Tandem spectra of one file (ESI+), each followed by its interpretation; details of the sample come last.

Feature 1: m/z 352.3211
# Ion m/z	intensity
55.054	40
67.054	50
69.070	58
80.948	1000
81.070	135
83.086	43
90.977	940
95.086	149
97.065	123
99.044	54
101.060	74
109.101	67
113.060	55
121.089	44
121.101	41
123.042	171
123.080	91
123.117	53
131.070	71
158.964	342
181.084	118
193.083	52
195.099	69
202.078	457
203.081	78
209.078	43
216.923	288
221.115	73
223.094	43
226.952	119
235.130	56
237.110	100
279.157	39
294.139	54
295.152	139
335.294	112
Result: Ion C22H42NO2+, likely [M+NH4]+ of C22H38O2; structure open. Some main peaks are unassigned, so the spectrum may be mixed. Eluted at 14.2 min.

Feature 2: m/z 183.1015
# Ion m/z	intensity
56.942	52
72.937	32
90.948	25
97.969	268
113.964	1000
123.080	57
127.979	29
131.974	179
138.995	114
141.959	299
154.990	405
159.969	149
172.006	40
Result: Reads as inorganic or metal-containing ion. Eluted at 14.2 min.

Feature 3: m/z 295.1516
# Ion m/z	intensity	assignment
95.086	47	C7H11+
97.065	49	C6H9O+
99.044	42	C5H7O2+
107.085	23
109.065	21
109.101	48	C8H13+
111.080	26
113.060	21
119.085	26
121.101	44
123.042	272
123.080	118
123.117	20
133.101	20
137.057	35	C6H10NaO2+
137.096	47
139.076	19
149.132	18
159.117	28
177.127	19
179.068	167	C8H12NaO3+
179.106	23
181.083	98	C8H14NaO3+
195.099	164	C9H16NaO3+
202.078	105
207.099	42	C10H16NaO3+ (loss of C4H8O2)
219.138	28
221.115	41	C11H18NaO3+ (loss of C3H6O2)
223.094	27
235.131	26
237.110	752	C11H18NaO4+ (loss of C3H6O)
237.146	25
267.896	19
277.142	27
290.913	24
295.152	1000	C14H24NaO5+ precursor
Result: Ion C14H24NaO5+, likely [M+Na]+ of C14H24O5; structure open. Eluted at 14.2 min.

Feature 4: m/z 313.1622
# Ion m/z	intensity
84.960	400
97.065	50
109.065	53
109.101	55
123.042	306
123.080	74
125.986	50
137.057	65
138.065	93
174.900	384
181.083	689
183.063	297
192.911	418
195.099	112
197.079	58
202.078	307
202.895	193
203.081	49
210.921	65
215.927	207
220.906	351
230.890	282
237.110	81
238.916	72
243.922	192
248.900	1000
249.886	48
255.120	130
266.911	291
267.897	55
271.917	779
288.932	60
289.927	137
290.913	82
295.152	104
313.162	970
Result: Ion C14H26NaO6+, likely [M+Na]+ of C14H26O6; structure open. Some main peaks are unassigned, so the spectrum may be mixed. Eluted at 14.2 min.

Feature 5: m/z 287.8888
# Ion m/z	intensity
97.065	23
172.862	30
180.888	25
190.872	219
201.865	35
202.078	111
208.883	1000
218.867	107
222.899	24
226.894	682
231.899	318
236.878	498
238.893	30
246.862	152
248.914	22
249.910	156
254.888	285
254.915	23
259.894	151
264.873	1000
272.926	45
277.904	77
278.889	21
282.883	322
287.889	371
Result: Reads as inorganic or metal-containing ion. Eluted at 14.2 min.

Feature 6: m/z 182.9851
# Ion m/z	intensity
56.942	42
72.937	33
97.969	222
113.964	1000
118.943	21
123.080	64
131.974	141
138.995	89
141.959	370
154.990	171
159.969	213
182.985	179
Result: Reads as inorganic or metal-containing ion. Eluted at 14.2 min.

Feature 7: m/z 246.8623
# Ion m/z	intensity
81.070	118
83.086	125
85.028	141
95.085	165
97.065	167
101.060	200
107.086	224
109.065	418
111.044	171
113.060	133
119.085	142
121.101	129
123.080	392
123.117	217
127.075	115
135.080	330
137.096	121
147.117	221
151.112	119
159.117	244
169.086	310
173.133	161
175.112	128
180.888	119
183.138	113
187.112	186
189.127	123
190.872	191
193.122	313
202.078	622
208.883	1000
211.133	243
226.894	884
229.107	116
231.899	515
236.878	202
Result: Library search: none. Formula: undetermined. Eluted at 14.2 min.

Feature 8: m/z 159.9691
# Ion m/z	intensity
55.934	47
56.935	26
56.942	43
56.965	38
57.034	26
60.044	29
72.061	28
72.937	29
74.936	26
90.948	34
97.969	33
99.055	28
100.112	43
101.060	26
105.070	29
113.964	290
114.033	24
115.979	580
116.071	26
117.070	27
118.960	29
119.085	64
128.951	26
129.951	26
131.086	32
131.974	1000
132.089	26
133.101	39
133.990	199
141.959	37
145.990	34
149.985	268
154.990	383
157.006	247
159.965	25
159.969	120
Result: Reads as inorganic or metal-containing ion. Eluted at 14.2 min.

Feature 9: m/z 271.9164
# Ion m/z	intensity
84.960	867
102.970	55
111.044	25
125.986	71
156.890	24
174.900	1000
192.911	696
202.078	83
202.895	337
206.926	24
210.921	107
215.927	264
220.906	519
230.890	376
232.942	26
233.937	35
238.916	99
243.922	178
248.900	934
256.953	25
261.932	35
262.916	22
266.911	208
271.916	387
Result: Reads as inorganic or metal-containing ion. Eluted at 14.2 min.

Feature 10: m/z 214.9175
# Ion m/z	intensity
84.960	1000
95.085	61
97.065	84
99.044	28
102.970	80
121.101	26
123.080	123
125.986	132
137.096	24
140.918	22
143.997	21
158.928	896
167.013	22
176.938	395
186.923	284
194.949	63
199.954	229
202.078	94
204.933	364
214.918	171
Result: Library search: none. Formula: undetermined. Precursor loses CO to 186.923. Eluted at 14.2 min.

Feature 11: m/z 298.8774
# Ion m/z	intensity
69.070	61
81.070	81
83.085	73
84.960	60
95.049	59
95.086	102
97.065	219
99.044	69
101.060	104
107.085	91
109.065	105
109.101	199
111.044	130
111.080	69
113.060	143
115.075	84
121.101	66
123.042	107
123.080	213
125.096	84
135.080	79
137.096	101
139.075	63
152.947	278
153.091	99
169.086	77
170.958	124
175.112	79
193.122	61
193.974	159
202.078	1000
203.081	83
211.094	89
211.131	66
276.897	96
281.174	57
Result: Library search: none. Formula: undetermined. Fragments with one fitting formula: 97.065 C6H9O+, 95.086 C7H11+, 95.049 C6H7O+, 83.085 C6H11+, 81.070 C6H9+, 69.070 C5H9+. Eluted at 14.3 min.

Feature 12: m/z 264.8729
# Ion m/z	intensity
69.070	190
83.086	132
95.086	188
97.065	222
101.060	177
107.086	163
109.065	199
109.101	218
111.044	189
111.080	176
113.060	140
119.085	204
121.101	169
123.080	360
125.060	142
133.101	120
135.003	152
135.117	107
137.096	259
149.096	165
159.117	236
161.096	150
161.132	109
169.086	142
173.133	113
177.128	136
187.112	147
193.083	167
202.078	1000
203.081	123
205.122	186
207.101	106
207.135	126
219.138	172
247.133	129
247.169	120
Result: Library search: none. Formula: undetermined. Eluted at 14.3 min.

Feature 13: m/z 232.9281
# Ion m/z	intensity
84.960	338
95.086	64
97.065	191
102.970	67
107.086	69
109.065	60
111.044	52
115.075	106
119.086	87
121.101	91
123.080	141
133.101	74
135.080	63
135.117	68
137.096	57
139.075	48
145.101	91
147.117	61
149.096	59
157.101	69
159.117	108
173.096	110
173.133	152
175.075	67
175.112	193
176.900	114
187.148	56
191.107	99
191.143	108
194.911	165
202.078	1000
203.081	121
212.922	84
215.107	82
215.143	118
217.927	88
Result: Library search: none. Formula: undetermined. Eluted at 14.3 min.

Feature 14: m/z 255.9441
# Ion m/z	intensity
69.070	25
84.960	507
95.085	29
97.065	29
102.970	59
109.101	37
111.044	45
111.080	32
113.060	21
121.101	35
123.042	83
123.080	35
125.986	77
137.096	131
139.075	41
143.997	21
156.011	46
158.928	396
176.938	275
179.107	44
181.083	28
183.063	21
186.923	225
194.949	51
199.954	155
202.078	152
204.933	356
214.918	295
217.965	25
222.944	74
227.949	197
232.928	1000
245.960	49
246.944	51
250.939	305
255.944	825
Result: Reads as inorganic or metal-containing ion. Eluted at 14.3 min.

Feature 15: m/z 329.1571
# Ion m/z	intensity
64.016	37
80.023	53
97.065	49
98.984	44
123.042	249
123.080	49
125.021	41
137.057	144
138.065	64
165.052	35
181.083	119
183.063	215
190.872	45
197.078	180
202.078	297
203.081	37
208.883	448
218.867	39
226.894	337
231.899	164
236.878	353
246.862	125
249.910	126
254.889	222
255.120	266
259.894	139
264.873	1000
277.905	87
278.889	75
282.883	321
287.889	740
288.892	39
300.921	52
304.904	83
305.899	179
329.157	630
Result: Tentative composition C14H26NaO7+. This scan alone may not settle the call. Some main peaks are unassigned, so the spectrum may be mixed. Eluted at 14.3 min.

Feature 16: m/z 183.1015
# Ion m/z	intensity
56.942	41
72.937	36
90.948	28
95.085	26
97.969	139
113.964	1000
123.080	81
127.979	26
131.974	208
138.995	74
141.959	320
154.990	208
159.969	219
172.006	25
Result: Reads as inorganic or metal-containing ion. Eluted at 14.3 min.

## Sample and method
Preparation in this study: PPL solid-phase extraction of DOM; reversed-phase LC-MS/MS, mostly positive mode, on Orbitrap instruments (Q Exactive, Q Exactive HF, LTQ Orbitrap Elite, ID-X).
Sample: method: laboratory 19; run type: pooled QC
Project: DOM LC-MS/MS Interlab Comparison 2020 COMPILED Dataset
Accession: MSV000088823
